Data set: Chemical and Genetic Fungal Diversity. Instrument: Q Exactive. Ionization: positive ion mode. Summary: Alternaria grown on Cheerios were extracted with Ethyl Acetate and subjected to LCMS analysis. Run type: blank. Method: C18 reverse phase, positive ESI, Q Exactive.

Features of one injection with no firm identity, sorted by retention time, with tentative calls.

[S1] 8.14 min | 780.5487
81.0698:2 86.0963:17[C5H12N+] 95.0854:2 124.9997:4 146.9816:19[C2H5NaO4P+] 184.0732:100 185.0768:3 575.5026:2 597.4842:7 721.4760:5[C39H71NaO8P+] 780.5498:8[C42H80NNaO8P+ (precursor)]
Tentative composition C42H80NNaO8P+. Likely class: Glycerophospholipids.

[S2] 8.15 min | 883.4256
69.0335:2[C4H5O+] 71.0855:21[C5H11+] 81.0334:4[C5H5O+] 97.0283:5[C5H5O2+] 99.0439:2[C5H7O2+] 99.0803:26[C6H11O+] 109.0283:10[C6H5O2+] 127.0388:13[C6H7O3+] 141.0909:3[C8H13O2+] 145.0494:2[C6H9O4+] 181.0832:3[C8H14NaO3+] 275.0911:4[C15H15O5+] 325.1254:3[C14H22NaO7+] 367.1354:3[C16H24NaO8+] 441.2087:2[C20H34NaO9+] 609.2490:3[C28H42NaO13+] 665.3116:2[C32H50NaO13+] 725.3333:18[C34H54NaO15+] 726.3357:3 767.3430:3[C36H56NaO16+] 823.4076:5[C40H64NaO16+] 883.4266:100[C42H68NaO18+ (precursor)]
Tentative composition C42H68NaO18+. This scan alone may not settle the call.

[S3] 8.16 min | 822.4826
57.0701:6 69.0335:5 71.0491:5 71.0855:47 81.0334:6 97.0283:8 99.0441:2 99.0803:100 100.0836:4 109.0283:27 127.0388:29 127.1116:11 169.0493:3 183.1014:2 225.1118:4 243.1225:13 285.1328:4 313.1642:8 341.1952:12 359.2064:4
By mass alone: 127.1116 C8H15O+, 127.0388 C6H7O3+, 109.0283 C6H5O2+, 99.0803 C6H11O+, 97.0283 C5H5O2+, 81.0334 C5H5O+, 71.0855 C5H11+, 69.0335 C4H5O+, 57.0701 C4H9+. No confident formula. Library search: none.

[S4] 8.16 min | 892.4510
71.0491:10[C4H7O+] 71.0855:22[C5H11+] 74.0963:25 81.0334:8[C5H5O+] 85.0283:8[C4H5O2+] 97.0283:7[C5H5O2+] 99.0803:46[C6H11O+] 109.0283:100[C6H5O2+] 110.0316:3 113.0595:18[C6H9O2+] 127.0388:35[C6H7O3+] 131.0702:3 139.0388:6[C7H7O3+] 169.0493:25[C8H9O4+] 211.0598:3 225.1119:2 257.1019:5[C12H17O6+] 275.0909:3 285.1329:11[C14H21O6+] 299.1123:2 443.2266:2
Tentative composition C42H70NO19+.

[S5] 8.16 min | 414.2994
119.0854:6[C9H11+] 145.1009:6[C11H13+] 149.1322:7[C11H17+] 170.1173:38[C9H16NO2+] 182.1174:13[C10H16NO2+] 183.1207:5 187.1479:10[C14H19+] 196.0963:9[C10H14NO3+] 196.1330:14[C11H18NO2+] 201.1635:9[C15H21+] 203.1792:7[C15H23+] 210.1485:8[C12H20NO2+] 212.1278:5[C11H18NO3+] 214.1071:100 215.1105:12 219.2104:10[C16H27+] 227.1793:10[C17H23+] 340.2261:5[C22H30NO2+] 395.2766:5 396.2887:45[C26H38NO2+] 397.2921:8 414.2991:72[C26H40NO3+ (precursor)]
Ion C26H40NO3+, likely [M+H]+ of C26H39NO3; structure open.
Structure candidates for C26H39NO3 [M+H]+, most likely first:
  CC=C(C)C1C=CC2CC(C)CC(C)C2C1C(O)=C1C(=O)C(C(C)CC)N(C)C1=O (0.28)
  Trichobotrysin E, CC=C(C)C1C(C)=CC2CCCC(C)C2C1C(O)=C1C(=O)C(C(C)CC)N(C)C1=O (0.17)
  something else (0.55)

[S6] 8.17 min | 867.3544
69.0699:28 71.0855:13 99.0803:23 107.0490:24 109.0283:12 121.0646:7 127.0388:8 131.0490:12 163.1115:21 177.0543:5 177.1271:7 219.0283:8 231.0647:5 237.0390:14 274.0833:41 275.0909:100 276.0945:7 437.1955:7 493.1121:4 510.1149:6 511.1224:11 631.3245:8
By mass alone: 163.1115 C11H15O+, 127.0388 C6H7O3+, 121.0646 C8H9O+, 109.0283 C6H5O2+, 107.0490 C7H7O+, 99.0803 C6H11O+, 71.0855 C5H11+, 69.0699 C5H9+. No confident formula. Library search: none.

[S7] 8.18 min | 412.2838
69.0699:9[C5H9+] 109.1010:5[C8H13+] 143.0854:7[C11H11+] 170.1173:16[C9H16NO2+] 173.0958:12[C12H13O+] 175.1115:5[C12H15O+] 182.1174:61[C10H16NO2+] 191.1064:22[C12H15O2+] 196.0964:9[C10H14NO3+] 196.1331:7[C11H18NO2+] 213.1634:13[C16H21+] 214.1070:100 215.1106:6 217.1947:8[C16H25+] 224.1640:6[C13H22NO2+] 225.1635:10[C17H21+] 231.1739:9[C16H23O+] 384.2891:9[C25H38NO2+] 393.3144:5 394.2732:30[C26H36NO2+] 395.2766:5 412.2834:84[C26H38NO3+ (precursor)]
The ion is C26H38NO3+. Likely class: Prenol lipids.

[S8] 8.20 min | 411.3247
57.0701:7[C4H9+] 69.0699:31[C5H9+] 83.0854:9[C6H11+] 109.1011:7[C8H13+] 170.1173:16 173.0958:47[C12H13O+] 175.1115:22[C12H15O+] 182.1173:60 191.1064:86[C12H15O2+] 196.0966:10 196.1331:7 213.1279:6[C15H17O+] 213.1634:13[C16H21+] 214.1070:100 215.1428:9[C15H19O+] 217.1947:8[C16H25+] 225.1633:10[C17H21+] 231.1738:8[C16H23O+] 384.2895:9 393.3144:29[C28H41O+] 394.2732:32 411.3250:49[C28H43O2+ (precursor)]
The ion is C28H43O2+.

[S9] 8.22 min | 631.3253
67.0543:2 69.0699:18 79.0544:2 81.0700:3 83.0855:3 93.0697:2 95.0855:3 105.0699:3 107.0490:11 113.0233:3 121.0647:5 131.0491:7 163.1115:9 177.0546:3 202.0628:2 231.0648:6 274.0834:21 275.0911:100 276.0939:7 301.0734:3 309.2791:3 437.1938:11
Ranked ion formulas (unconfirmed): C38H47O8+ (97% of fragment height). Top candidate: [M+H]+ of C38H46O8. Under C38H47O8+: main product ions: 437.1938 C26H29O6+, 275.0911 C15H15O5+, 231.0648 C13H11O4+, 163.1115 C11H15O+, 131.0491 C9H7O+, 121.0647 C8H9O+, 107.0490 C7H7O+, 69.0699 C5H9+. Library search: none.

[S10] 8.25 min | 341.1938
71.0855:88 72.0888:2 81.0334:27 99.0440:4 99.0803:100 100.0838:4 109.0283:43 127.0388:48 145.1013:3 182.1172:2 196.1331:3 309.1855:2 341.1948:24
By mass alone: 127.0388 C6H7O3+, 109.0283 C6H5O2+, 99.0803 C6H11O+, 81.0334 C5H5O+, 71.0855 C5H11+. No confident formula. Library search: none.

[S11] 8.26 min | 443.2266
69.0699:3 71.0127:2 71.0855:67[C5H11+] 81.0334:20[C5H5O+] 85.0284:2 97.0283:15[C5H5O2+] 99.0440:4[C5H7O2+] 99.0803:100[C6H11O+] 100.0836:3 109.0283:54[C6H5O2+] 127.0388:48[C6H7O3+] 139.0388:2 141.0908:94[C8H13O2+] 142.0942:4 159.1014:6[C8H15O3+] 168.0653:3 169.0493:7[C8H9O4+] 187.0601:5[C8H11O5+] 243.1225:4[C12H19O5+] 285.1328:19[C14H21O6+] 303.1444:2 327.1431:3
Tentative composition C22H35O9+.

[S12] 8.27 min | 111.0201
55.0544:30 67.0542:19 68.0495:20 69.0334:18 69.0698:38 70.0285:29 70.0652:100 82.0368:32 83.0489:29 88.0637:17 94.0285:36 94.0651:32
No confident formula. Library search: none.

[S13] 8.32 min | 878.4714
71.0855:47[C5H11+] 81.0334:6[C5H5O+] 97.0283:4 99.0803:100[C6H11O+] 100.0836:3 109.0283:23[C6H5O2+] 127.0388:22[C6H7O3+] 141.0908:26[C8H13O2+] 159.1013:4 169.0491:3 187.0600:3 225.1118:5[C12H17O4+] 243.1222:2 285.1328:34[C14H21O6+] 286.1362:3 303.1429:3 327.1429:3
Tentative composition C42H72NO18+.

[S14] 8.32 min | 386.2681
95.0854:6[C7H11+] 119.0854:5[C9H11+] 121.1011:3 135.1166:3 147.1167:4[C11H15+] 170.1174:46[C9H16NO2+] 173.1322:27[C13H17+] 175.1480:11[C13H19+] 182.1175:7[C10H16NO2+] 189.1637:6[C14H21+] 191.1793:16[C14H23+] 196.0966:8[C10H14NO3+] 196.1331:25[C11H18NO2+] 199.1479:8[C15H19+] 214.1071:93 215.1108:6 217.1583:4[C15H21O+] 311.1873:5 358.2729:5[C23H36NO2+] 368.2577:59[C24H34NO2+] 369.2609:10 386.2678:100[C24H36NO3+ (precursor)]
Ion C24H36NO3+, likely [M+H]+ of C24H35NO3; structure open.

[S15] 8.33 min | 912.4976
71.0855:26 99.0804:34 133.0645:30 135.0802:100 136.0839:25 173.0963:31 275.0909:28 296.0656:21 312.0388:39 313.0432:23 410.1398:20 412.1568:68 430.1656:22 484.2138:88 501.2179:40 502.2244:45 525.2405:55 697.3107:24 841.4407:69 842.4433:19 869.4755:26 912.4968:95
By mass alone: 135.0802 C9H11O+, 99.0804 C6H11O+, 71.0855 C5H11+. No confident formula. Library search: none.
